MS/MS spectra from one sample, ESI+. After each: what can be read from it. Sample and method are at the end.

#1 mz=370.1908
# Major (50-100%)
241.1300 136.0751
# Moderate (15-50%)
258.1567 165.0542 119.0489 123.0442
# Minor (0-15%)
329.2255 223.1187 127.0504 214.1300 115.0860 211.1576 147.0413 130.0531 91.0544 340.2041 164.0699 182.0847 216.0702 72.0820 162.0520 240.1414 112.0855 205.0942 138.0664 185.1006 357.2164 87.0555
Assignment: Fragments with one fitting formula: 115.0860 C5H11N2O+, 91.0544 C7H7+, 87.0555 C3H7N2O+. RT = 50 s

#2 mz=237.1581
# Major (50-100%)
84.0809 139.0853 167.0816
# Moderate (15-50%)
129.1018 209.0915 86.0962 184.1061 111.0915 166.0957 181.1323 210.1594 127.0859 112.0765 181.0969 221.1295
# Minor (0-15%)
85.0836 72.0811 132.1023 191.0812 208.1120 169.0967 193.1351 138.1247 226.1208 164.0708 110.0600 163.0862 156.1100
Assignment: Ion formula probably C13H21N2O2+. Confidence 0.54. RT = 55 s.
Annotated peaks: 72.0811 = C4H10N+ | 84.0809 = C5H10N+ | 86.0962 = C5H12N+ | 110.0600 = C6H8NO+ | 111.0915 = C6H11N2+ | 127.0859 = C6H11N2O+ | 139.0853 = C7H11N2O+ | 163.0862 = C9H11N2O+ | 167.0816 = C8H11N2O2+ | 169.0967 = C8H13N2O2+ | 181.0969 = C9H13N2O2+ | 181.1323 = C10H17N2O+

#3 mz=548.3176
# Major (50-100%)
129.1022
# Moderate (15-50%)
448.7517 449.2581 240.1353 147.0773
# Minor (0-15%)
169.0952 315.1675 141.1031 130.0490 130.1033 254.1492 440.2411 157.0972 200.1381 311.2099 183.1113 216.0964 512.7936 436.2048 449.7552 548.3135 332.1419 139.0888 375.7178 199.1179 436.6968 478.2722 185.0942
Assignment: Fragments with one fitting formula: 130.0490 C5H8NO3+. RT = 50 s

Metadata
Sample origin: Mus musculus
Instrument: impact
Method: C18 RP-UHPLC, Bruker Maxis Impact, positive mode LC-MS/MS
